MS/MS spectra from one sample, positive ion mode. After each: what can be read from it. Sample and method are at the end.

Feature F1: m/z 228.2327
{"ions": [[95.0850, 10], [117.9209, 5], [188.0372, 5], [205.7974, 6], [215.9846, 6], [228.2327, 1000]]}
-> Ion formula C14H30NO+; adduct and structure open. Eluted at 446 s.

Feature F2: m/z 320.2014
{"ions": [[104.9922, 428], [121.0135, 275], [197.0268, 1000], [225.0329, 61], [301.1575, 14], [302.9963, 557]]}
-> Ion formula probably C22H26NO+. A better scan would help confirm this. Some main peaks are unassigned, so the spectrum may be mixed. Eluted at 447 s.

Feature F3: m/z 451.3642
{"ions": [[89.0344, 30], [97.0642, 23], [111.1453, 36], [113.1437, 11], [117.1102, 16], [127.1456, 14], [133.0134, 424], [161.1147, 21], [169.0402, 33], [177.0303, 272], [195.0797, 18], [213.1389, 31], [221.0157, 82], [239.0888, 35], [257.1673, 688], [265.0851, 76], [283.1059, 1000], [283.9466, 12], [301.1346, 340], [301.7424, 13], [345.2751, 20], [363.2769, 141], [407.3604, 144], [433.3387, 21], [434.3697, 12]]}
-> Ion formula probably C24H51O7+. Another ion of the same compound would help confirm this. Some main peaks are unassigned, so the spectrum may be mixed. Eluted at 451 s.

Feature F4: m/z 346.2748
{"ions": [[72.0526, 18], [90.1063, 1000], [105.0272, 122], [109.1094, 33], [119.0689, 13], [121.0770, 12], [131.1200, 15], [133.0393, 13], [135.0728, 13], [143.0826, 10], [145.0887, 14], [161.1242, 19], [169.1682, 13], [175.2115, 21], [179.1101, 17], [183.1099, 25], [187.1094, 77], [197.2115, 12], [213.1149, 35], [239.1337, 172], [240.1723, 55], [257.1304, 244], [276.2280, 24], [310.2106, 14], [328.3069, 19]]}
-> Ion formula probably C22H36NO2+. A better scan would help confirm this. Some main peaks are unassigned, so the spectrum may be mixed. Eluted at 451 s.

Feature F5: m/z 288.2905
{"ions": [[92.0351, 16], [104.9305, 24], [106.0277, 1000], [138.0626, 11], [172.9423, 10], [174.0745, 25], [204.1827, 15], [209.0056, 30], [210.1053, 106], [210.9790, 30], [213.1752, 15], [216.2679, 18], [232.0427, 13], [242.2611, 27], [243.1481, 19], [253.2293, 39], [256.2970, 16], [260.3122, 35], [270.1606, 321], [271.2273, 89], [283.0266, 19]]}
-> Ion formula probably C17H38NO2+. A better scan would help confirm this. Eluted at 454 s.

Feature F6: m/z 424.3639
{"ions": [[91.0750, 13], [97.1015, 33], [99.1171, 39], [105.0702, 76, "C8H9+"], [107.0699, 14], [111.1170, 40, "C8H15+"], [113.1322, 36], [117.0905, 30], [133.0863, 1000], [151.0971, 100, "C6H15O4+"], [169.1960, 40, "C12H25+"], [177.1127, 223], [195.1236, 74, "C8H19O5+"], [213.2210, 17], [221.1375, 20], [239.1497, 335, "C10H23O6+"], [252.2678, 19], [257.2491, 52], [301.2727, 27], [363.3095, 28], [407.3379, 151, "C22H47O6+ (loss of NH3)"]]}
-> Likely Laureth-5, CCCCCCCCCCCCOCCOCCOCCOCCOCCO or a close isomer (C22H46O6, [M+NH4]+). Class: Organooxygen compounds. Eluted at 457 s.
Possible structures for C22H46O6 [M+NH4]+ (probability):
- 0.76 Laureth-5, CCCCCCCCCCCCOCCOCCOCCOCCOCCO
- 0.24 something else

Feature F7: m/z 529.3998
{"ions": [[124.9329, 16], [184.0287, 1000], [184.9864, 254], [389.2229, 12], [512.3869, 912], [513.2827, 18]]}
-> Ion formula probably C32H53N2O4+. A better scan would help confirm this. Some main peaks are unassigned, so the spectrum may be mixed. Eluted at 463 s.

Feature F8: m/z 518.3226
{"ions": [[104.1071, 536, "C5H14NO+"], [146.9821, 66, "C2H5NaO4P+"], [313.2743, 39], [459.2492, 1000, "C21H41NaO7P+ (loss of C3H9N)"], [518.3226, 119, "C24H50NNaO7P+ precursor"]]}
-> Likely the lipid LPC 16:0 (C24H50NO7P, [M+Na]+). Eluted at 463 s.

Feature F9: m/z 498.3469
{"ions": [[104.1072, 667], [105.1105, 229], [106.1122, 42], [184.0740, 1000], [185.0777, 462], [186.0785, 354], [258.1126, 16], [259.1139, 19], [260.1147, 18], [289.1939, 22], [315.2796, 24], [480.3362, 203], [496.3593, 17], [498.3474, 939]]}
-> Ion formula C24H51NO7P+; adduct and structure open. Class: Glycerophospholipids. The selected precursor is its M+2 isotope peak. Eluted at 465 s.

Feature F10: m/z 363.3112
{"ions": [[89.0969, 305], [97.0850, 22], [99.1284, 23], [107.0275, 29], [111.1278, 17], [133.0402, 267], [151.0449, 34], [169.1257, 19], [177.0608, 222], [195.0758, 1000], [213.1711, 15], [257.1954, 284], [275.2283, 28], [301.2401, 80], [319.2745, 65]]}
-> Ion formula C20H43O5+; adduct and structure open. A better scan would help confirm this. Some main peaks are unassigned, so the spectrum may be mixed. Eluted at 469 s.

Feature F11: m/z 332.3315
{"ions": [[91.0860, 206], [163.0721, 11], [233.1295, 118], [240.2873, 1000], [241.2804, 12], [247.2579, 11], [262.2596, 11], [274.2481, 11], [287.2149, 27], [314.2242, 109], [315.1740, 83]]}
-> Ion formula probably C23H42N+. Some main peaks are unassigned, so the spectrum may be mixed. Eluted at 470 s.

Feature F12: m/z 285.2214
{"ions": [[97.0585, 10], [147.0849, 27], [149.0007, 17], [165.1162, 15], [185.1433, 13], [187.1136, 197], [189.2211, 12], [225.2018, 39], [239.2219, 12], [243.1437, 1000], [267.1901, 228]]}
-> Ion formula C20H29O+; adduct and structure open. A better scan would help confirm this. Some main peaks are unassigned, so the spectrum may be mixed. Eluted at 479 s.

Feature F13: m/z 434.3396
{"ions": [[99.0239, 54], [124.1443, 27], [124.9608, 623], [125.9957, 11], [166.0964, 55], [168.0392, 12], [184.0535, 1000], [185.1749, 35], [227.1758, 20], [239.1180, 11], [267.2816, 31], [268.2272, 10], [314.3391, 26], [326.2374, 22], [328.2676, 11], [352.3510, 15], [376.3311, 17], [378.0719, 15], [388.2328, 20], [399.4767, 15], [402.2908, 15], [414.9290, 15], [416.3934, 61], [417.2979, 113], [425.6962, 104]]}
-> Ion formula C23H49NO4P+; adduct and structure open. A better scan would help confirm this. Eluted at 479 s.

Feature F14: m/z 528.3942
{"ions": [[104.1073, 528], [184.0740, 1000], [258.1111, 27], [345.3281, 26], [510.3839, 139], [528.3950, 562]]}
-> Mass differences fit H2O to 510.3839. By mass alone: 104.1073 C5H14NO+. Eluted at 481 s.

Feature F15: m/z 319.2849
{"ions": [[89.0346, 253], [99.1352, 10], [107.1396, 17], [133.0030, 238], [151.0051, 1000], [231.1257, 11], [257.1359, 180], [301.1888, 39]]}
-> Ion formula C18H39O4+; adduct and structure open. A better scan would help confirm this. Some main peaks are unassigned, so the spectrum may be mixed. Eluted at 481 s.

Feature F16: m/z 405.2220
{"ions": [[105.0702, 204, "C8H9+"], [249.1285, 121, "C18H17O+"], [327.1757, 1000, "C24H23O+ (loss of C6H6)"], [405.2229, 93, "C30H29O+ precursor"]]}
-> Ion formula probably C30H29O+. Eluted at 482 s.

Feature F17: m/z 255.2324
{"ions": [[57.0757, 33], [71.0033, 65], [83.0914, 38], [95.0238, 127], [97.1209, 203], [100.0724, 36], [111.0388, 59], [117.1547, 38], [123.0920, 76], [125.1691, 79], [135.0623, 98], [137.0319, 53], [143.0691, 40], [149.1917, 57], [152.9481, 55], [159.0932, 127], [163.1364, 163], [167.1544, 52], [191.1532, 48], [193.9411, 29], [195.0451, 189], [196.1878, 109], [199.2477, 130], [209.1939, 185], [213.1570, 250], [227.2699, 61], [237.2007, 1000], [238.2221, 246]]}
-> Ion formula C16H31O2+; adduct and structure open. A better scan would help confirm this. Some main peaks are unassigned, so the spectrum may be mixed. Eluted at 484 s.

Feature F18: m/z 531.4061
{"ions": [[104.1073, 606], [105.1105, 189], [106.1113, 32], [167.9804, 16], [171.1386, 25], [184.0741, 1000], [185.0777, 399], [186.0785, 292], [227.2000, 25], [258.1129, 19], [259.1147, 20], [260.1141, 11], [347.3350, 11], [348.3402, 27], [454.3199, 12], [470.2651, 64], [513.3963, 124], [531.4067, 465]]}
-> Mass differences fit H2O to 513.3963. By mass alone: 104.1073 C5H14NO+. Eluted at 484 s.

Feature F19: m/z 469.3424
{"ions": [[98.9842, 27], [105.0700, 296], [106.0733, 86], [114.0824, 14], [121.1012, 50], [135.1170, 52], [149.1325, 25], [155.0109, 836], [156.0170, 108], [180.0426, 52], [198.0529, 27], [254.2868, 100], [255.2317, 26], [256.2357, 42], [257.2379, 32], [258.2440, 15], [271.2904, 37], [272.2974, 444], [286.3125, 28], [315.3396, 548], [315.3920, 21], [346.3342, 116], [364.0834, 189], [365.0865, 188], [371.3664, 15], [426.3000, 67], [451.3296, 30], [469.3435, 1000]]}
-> By mass alone: 135.1170 C10H15+, 121.1012 C9H13+, 105.0700 C8H9+. Eluted at 487 s.

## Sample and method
Species: Homo sapiens
Mass spectrometer: LTQ Orbitrap Velos
Study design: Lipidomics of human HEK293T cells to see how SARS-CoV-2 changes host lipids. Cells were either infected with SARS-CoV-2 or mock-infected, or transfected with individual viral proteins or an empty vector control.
Sample: strain: HEK293T-ACE2; material: cells; treatment: mock infection
Dataset: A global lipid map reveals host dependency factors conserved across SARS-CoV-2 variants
